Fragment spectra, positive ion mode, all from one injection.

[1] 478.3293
57.071|5% (C4H9+) / 59.061|10% / 67.055|2% / 71.074|6% / 71.086|5% (C5H11+) / 81.071|2% / 86.097|74% (C5H12N+) / 88.113|19% (C5H14N+) / 91.933|5% / 95.086|2% / 102.128|8% (C6H16N+) / 125.000|20% (C2H6O4P+) / 163.016|24% (C5H8O4P+) / 181.027|2% / 184.075|8% / 419.257|11% (C21H40O6P+) / 420.256|1% / 478.331|100% (precursor)
Annotation: Likely the lipid LPC 16:0 (C24H50NO7P, [M+H-H2O]+). tR 264 s.

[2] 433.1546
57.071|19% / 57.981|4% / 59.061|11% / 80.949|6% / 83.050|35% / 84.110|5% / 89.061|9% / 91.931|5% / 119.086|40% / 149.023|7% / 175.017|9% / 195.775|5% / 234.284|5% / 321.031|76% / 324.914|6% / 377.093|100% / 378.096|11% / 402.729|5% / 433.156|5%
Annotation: Losses from the precursor: C4H8 to 377.093. Fragments with one fitting formula: 119.086 C9H11+, 89.061 C4H9O2+, 59.061 C2H7N2+, 57.071 C4H9+. Candidate ion formulas, none certain: C20H25N4O5S+ (69% of fragment height); C28H21N2O3+ (64% of fragment height). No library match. tR 266 s.

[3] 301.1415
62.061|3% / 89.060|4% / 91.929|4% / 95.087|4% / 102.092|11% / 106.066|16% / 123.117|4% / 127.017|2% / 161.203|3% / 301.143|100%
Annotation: Fragments with one fitting formula: 106.066 C7H8N+, 95.087 C7H11+, 89.060 C4H9O2+, 62.061 C2H8NO+. Commonly read as 89.060 (polyethylene glycol unit), though other structures fit. Formula: undetermined. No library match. tR 266 s.

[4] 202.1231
145.089|1% / 173.084|1% / 174.092|40% (C11H12NO+) / 175.095|4% / 202.123|100% (precursor)
Annotation: [M+H]+ of C13H15NO; best candidate, uncertain: 6-ethoxy-2,4-dimethylquinoline, CCOc1ccc2nc(C)cc(C)c2c1. Likely class: Quinolines and derivatives. tR 267 s.
Possible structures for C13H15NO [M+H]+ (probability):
  6-ethoxy-2,4-dimethylquinoline, CCOc1ccc2nc(C)cc(C)c2c1 (0.67)
  other (0.33)

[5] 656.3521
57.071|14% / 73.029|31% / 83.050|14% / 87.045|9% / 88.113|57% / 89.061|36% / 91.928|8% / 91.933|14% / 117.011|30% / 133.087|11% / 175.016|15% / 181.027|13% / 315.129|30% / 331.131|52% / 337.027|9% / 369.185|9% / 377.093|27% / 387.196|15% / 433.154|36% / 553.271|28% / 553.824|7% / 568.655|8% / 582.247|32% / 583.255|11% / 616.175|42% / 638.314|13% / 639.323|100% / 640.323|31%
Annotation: Fragments with one fitting formula: 89.061 C4H9O2+, 88.113 C5H14N+, 87.045 C4H7O2+, 73.029 C3H5O2+, 57.071 C4H9+. Commonly read as 89.061 (polyethylene glycol unit), though other structures fit. Formula: undetermined. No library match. tR 267 s.

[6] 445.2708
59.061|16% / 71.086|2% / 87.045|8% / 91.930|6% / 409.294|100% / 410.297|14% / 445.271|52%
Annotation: Fragments with one fitting formula: 87.045 C4H7O2+, 59.061 C2H7N2+. Formula: undetermined. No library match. tR 267 s.

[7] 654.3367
57.071|14% (C4H9+) / 59.061|7% / 83.050|14% (C5H7O+) / 88.113|64% / 91.933|15% / 102.128|4% / 104.108|5% / 147.117|22% (C11H15+) / 158.096|3% / 218.898|3% / 239.048|5% (C11H12O4P+) / 259.171|16% (C17H23O2+) / 337.025|50% / 393.086|23% (C15H23O8P2+) / 459.244|4% / 469.120|7% (C21H27O8P2+) / 525.183|44% (C25H35O8P2+) / 581.245|73% (C29H43O8P2+) / 582.243|18% (C28H42NO8P2+) / 582.794|4% / 631.645|4% / 637.211|3% / 637.309|100% (C33H51O8P2+) / 638.310|31%
Annotation: Ion formula probably C33H54NO8P2+. tR 267 s.

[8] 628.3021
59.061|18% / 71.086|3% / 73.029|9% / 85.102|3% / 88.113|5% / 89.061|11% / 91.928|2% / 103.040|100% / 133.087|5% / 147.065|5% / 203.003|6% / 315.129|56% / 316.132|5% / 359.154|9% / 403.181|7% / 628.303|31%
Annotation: Fragments with one fitting formula: 103.040 C4H7O3+, 89.061 C4H9O2+, 73.029 C3H5O2+, 59.061 C2H7N2+. Formula: undetermined. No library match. tR 268 s.

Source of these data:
Sample origin: Homo sapiens
Acquired on: Q-Exactive
Preparation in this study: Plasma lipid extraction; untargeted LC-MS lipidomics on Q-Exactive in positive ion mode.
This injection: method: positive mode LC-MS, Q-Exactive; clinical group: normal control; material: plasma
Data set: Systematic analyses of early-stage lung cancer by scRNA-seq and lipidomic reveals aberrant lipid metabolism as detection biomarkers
